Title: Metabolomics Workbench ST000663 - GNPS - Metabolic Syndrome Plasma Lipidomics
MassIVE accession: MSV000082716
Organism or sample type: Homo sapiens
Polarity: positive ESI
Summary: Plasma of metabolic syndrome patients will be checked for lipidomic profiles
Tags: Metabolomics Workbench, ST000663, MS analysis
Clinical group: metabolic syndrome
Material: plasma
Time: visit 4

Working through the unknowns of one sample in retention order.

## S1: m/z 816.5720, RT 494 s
184.074   100.0 <C5H15NO4P+> | 185.076   13.0
Call: Likely the lipid PC 36:3;O2 (C44H82NO10P, [M+H]+).

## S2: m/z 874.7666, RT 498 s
184.074   16.7 <C5H15NO4P+> | 689.636   4.5 <C40H86N2O4P+> | 691.600   6.2 <C40H84O6P+> | 815.589   35.1 | 815.696   9.3 <C47H96N2O6P+ loss of C3H9N> | 816.698   100.0 <C46H95N3O6P+ loss of C4H10> | 874.759   12.4
Call: Tentatively the lipid SM 45:1;O2 (C50H101N2O6P, [M+NH4]+).

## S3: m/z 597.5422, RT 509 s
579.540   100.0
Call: Composition C37H73O5+; not identified further. Another ion of the same compound would help confirm this.

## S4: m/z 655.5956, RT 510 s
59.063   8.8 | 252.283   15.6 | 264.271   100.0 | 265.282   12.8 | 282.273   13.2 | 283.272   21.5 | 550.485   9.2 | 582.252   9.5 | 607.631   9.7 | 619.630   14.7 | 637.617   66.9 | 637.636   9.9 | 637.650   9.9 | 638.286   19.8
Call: Ion formula probably C39H79N2O5+. This scan alone may not settle the call.

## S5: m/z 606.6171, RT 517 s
266.283   25.7 <C18H36N+> | 284.293   3.8 | 340.358   10.5 <C22H46NO+> | 588.604   26.0 | 604.654   1.3 | 606.615   100.0 <C40H80NO2+ precursor>
Call: Composition C40H80NO2+; not identified further.
Structure candidates for C40H79NO2 [M+H]+, most likely first: N-[(E,2S,3R)-3-hydroxyoctadec-4-en-2-yl]docosanamide, CCCCCCCCCCCCCC=CC(O)C(C)NC(=O)CCCCCCCCCCCCCCCCCCCCC 0.43; CCCCCCCCCCCCCC=CC(O)CCNC(=O)CCCCCCCCCCCCCCCCCCCCC (in silico) 0.03; CCCCCCCCCCCCCC=CCC(CO)NC(=O)CCCCCCCCCCCCCCCCCCCCC (in silico) 0.03; something else 0.51

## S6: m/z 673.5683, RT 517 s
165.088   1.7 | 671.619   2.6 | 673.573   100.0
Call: Ion formula probably C41H78NaO5+. Another ion of the same compound would help confirm this.

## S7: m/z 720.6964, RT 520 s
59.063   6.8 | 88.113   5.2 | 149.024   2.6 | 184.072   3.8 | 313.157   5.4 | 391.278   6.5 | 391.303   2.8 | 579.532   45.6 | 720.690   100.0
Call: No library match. Ranked ion formulas (unconfirmed): C45H90N3O3+, score 0.30. By mass alone: 88.113 C5H14N+.

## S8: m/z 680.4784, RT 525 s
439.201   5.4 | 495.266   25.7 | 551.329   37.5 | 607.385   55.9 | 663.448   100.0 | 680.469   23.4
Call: Ion formula probably C42H67NO4P+. This spectrum alone may not be enough to confirm it.

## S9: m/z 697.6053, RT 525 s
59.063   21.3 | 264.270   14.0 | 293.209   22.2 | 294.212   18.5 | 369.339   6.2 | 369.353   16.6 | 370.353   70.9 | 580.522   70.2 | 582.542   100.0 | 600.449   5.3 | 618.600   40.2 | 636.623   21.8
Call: Ion formula probably C41H81N2O6+. Another ion of the same compound would help confirm this.

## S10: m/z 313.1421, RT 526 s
91.057   65.1 | 149.024   100.0 <C8H5O3+> | 205.090   18.8 | 313.142   14.0 <C19H21O4+ precursor>
Call: Likely Benzyl butyl phthalate, CCCCOC(=O)c1ccccc1C(=O)OCc1ccccc1 or a close isomer (C19H20O4, [M+H]+). Class: Benzene and substituted derivatives. This scan alone may not settle the call.
Structure candidates for C19H20O4 [M+H]+, most likely first: Benzyl butyl phthalate, CCCCOC(=O)c1ccccc1C(=O)OCc1ccccc1 0.78; something else 0.22

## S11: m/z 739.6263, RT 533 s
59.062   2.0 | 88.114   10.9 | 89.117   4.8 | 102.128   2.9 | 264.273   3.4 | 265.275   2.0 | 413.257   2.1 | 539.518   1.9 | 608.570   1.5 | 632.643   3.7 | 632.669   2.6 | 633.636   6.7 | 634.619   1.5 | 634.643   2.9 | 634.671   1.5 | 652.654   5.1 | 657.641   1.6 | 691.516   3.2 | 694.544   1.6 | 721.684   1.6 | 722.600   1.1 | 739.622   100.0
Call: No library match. No formula scored well. Neutral losses: NH3 to 722.600. By mass alone: 102.128 C6H16N+.

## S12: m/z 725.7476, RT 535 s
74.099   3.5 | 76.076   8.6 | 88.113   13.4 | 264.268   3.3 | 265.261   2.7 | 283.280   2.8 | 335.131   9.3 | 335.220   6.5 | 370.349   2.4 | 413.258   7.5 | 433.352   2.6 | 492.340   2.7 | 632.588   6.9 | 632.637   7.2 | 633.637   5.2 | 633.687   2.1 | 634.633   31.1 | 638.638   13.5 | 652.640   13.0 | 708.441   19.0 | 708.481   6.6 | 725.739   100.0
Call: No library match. No formula scored well. By mass alone: 88.113 C5H14N+, 76.076 C3H10NO+.

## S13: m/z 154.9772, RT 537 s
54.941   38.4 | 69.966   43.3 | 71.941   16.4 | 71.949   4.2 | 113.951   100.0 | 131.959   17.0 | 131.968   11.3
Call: Reads as inorganic or metal-containing ion.

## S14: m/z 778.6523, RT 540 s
221.048   9.1 | 237.042   9.4 | 473.329   11.6 | 479.303   3.5 | 491.339   14.0 | 575.498   13.0 | 672.629   6.9 <C44H82NO3+> | 725.615   3.5 | 731.591   6.1 | 743.619   86.6 <C47H83O6+ loss of H2O + NH3> | 760.639   3.8 | 761.631   21.6 <C47H85O7+ loss of NH3> | 778.656   100.0 <C47H88NO7+ precursor>
Call: Ion formula probably C47H88NO7+.

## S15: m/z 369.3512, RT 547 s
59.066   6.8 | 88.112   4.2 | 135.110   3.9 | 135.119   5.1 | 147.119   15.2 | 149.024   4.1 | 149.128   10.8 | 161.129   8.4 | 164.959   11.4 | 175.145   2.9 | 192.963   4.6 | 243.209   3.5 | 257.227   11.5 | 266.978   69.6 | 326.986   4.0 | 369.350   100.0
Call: Ion formula probably C27H45+. This scan alone may not settle the call.
